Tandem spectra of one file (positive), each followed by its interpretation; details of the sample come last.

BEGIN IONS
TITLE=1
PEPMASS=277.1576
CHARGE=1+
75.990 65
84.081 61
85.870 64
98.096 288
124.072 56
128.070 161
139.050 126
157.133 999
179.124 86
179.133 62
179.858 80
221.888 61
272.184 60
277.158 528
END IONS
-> Small ions: 157.133 C8H17N2O+, 128.070 C6H10NO2+, 98.096 C6H12N+. Candidate ion formulas, none certain: C12H25N2O3S+ 0.49. It comes off at 5.8 min.

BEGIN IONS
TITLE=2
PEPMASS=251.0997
59.041 51
75.986 95
86.097 253 C5H12N+
94.070 73
94.073 95
98.097 61 C6H12N+
124.011 77
130.865 64
152.031 337 C5H7NNaO3+
155.076 71
176.017 65
251.100 999 C10H16N2NaO4+ precursor
END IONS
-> Likely Pyroglutamylvaline, CC(C)C(NC(=O)C1CCC(=O)N1)C(=O)O or a close isomer (C10H16N2O4, [M+Na]+). Class: Carboxylic acids and derivatives. (p = 0.76). It comes off at 5.8 min.
Candidates for C10H16N2O4 [M+Na]+, with the chance of each: Pyroglutamylvaline, CC(C)C(NC(=O)C1CCC(=O)N1)C(=O)O, p=0.76; other, p=0.24

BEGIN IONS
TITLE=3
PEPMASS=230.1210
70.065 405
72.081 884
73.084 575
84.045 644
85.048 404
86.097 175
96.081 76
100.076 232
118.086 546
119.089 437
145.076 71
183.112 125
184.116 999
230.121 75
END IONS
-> The ion is C10H17N2O4+. The selected precursor is its M+1 isotope peak. (p = 0.98). It comes off at 5.8 min.

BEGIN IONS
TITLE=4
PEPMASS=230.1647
70.065 367 C4H8N+
71.069 200
72.081 75 C4H10N+
84.081 652 C5H10N+
86.096 794 C5H12N+
100.076 999
114.091 82
130.065 531 C9H8N+
144.121 56
145.076 654 C9H9N2+
155.084 68
213.113 75
213.138 530 C14H17N2+
230.165 855 C14H20N3+ precursor
END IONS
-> Likely formula C14H19N3 ([M+H]+, ion C14H20N3+). (p = 0.70). It comes off at 5.7 min.

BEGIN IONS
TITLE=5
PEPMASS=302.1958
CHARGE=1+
62.060 67 C2H8NO+
72.081 273 C4H10N+
81.070 49 C6H9+
84.081 30
86.096 526 C5H12N+
102.091 999 C5H12NO+
116.853 30
123.117 222 C9H15+
179.090 48 C7H15O5+
179.148 32
185.164 388
203.138 69
213.159 200
302.195 473 C15H28NO5+ precursor
END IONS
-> Tentative composition C15H28NO5+. (p = 0.74). It comes off at 5.8 min.
Candidates for C15H27NO5 [M+H]+, with the chance of each: CC1(C)CC(OC(=O)CCC(=O)O)CC(C)(C)N1CCO, p=0.18; CCON1C(C)(C)CC(OC(=O)CCC(=O)O)CC1(C)C, p=0.05; other, p=0.77

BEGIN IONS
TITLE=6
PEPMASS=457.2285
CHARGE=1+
72.081 122 C4H10N+
84.045 82 C4H6NO+
118.086 252 C5H12NO2+
183.112 497 C9H15N2O2+
211.107 30
229.118 999 C10H17N2O4+
END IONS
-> Tentative composition C20H33N4O8+. Class: Carboxylic acids and derivatives. (p = 0.79). It comes off at 5.8 min.

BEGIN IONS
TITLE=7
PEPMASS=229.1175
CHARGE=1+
55.055 32
70.065 22
72.081 573 C4H10N+
84.044 428 C4H6NO+
86.096 72 C5H12N+
116.070 55 C5H10NO2+
118.086 375 C5H12NO2+
121.076 89 C7H9N2+
138.091 37
155.118 34
163.086 51 C9H11N2O+
169.079 386
183.112 492 C9H15N2O2+
211.089 999
END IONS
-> The ion is C10H17N2O4+. Class: Carboxylic acids and derivatives. (p = 1.00). It comes off at 5.9 min.

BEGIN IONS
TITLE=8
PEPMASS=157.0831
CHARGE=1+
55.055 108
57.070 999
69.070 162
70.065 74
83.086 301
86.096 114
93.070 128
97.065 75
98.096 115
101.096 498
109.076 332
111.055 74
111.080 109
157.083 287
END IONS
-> Small ions: 111.055 C5H7N2O+, 109.076 C6H9N2+, 101.096 C6H13O+. It comes off at 5.8 min.

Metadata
Method: positive ionization, MS/MS, C18 HPLC-HRMS
Run type: pooled QC
Dataset: Comparative metabolomics with Metaboseek reveals functions of peroxisomal alpha-oxidation in C. elegans
Tags: metabolomics, C. elegans, alpha-oxidation, beta-oxidation, peroxisome, comparative
MassIVE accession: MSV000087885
